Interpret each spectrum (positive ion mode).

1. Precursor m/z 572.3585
OTHER PEAKS	191.1065 [C12H15O2+]; 173.0957 [C12H13O+]; 161.0960 [C11H13O+]; 159.1380 [C9H19O2+]; 135.0802 [C9H11O+]; 133.0857; 117.0910 [C6H13O2+]; 115.0752 [C6H11O2+]; 109.1012 [C8H13+]; 103.0753 [C5H11O2+]; 101.0962 [C6H13O+]; 89.0598; 87.0803 [C5H11O+]; 87.0441 [C4H7O2+]; 84.0809 [C5H10N+]; 83.0491 [C5H7O+]
MAIN PEAKS	572.3573 [C33H50NO7+ precursor]; 102.0913 [C5H12NO+]
Best ion formula, uncertain: C33H50NO7+. Retention 9.8 min.

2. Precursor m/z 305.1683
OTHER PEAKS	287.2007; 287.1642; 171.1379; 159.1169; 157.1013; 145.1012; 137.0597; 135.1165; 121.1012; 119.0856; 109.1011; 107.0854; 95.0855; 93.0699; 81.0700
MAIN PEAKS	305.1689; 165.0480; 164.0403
By mass alone: 159.1169 C12H15+, 157.1013 C12H13+, 145.1012 C11H13+, 135.1165 C10H15+, 121.1012 C9H13+, 119.0856 C9H11+, 109.1011 C8H13+, 107.0854 C8H11+, 95.0855 C7H11+, 93.0699 C7H9+, 81.0700 C6H9+. Tentative formulas, best first: C17H25N2OS+, score 0.10. Retention 9.8 min.

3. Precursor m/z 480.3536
OTHER PEAKS	329.2328; 271.1902; 255.1954 [C15H27O3+]; 191.1277 [C9H19O4+]; 175.1329 [C9H19O3+]; 173.1174 [C9H17O3+]; 161.1327 [C12H17+]; 113.0596 [C6H9O2+]; 101.0962 [C6H13O+]; 99.0804 [C6H11O+]; 97.0648 [C6H9O+]; 95.0855 [C7H11+]; 81.0701 [C6H9+]
MAIN PEAKS	249.1697 [C12H25O5+]; 133.0858 [C6H13O3+]; 117.0910 [C6H13O2+]; 115.0754 [C6H11O2+]; 75.0443 [C3H7O2+]
Best ion formula, uncertain: C24H50NO8+. Retention 9.8 min.

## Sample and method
Source given for the study: environmental samples
Mass spectrometer: Q Exactive
Preparation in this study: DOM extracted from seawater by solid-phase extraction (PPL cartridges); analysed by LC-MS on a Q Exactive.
Run details: setting: coral reef; method: Q Exactive LC-MS; extract: solid-phase extraction (PPL); material: coral reef seawater dissolved organic matter
Study: DOM - Curacao Coral Reef
MassIVE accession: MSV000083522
